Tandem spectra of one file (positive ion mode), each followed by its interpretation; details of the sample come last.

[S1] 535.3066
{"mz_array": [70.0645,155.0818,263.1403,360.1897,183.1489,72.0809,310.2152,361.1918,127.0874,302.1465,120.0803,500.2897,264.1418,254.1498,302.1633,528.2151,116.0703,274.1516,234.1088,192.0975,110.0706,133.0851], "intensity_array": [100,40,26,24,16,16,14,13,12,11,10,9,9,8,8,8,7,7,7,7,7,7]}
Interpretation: By mass alone: 155.0818 C7H11N2O2+, 127.0874 C6H11N2O+, 116.0703 C5H10NO2+, 72.0809 C4H10N+. Formula: undetermined. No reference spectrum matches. Retention 11.4 min.

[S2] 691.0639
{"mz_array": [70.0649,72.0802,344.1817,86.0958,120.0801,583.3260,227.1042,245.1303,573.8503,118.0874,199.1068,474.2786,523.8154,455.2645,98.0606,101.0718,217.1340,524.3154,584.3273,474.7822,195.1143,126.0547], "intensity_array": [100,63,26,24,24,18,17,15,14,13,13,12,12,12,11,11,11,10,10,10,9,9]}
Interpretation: By mass alone: 101.0718 C4H9N2O+, 98.0606 C5H8NO+, 70.0649 C4H8N+. Commonly read as 70.0649 (proline immonium), though other structures fit. Formula: undetermined. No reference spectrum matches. Retention 11.3 min.

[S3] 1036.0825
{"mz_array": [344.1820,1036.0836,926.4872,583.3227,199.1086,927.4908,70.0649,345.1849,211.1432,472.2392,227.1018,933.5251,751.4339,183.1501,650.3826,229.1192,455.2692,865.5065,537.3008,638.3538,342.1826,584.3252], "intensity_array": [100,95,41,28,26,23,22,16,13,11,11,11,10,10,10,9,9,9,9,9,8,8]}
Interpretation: By mass alone: 70.0649 C4H8N+. Commonly read as 70.0649 (proline immonium), though other structures fit. Formula: undetermined. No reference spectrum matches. Retention 11.3 min.

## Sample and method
Species: Pseudomonas aeruginosa
Acquired on: timsTOF Pro
Study design: Clinical Pseudomonas aeruginosa isolates were grown in LB medium under standard conditions and their cell-pellet metabolomes profiled by untargeted LC-MS. Strains were grouped by virulence (Galleria mellonella model) and biofilm phenotype to find metabolites that distinguish virulent from avirulent strains.
Extract: methanol
Method: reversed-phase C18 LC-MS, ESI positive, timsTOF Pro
Material: bacterial cell pellet
Strain: isolate MHH16563
Time: grown to OD600 about 2
Medium: LB medium
Title: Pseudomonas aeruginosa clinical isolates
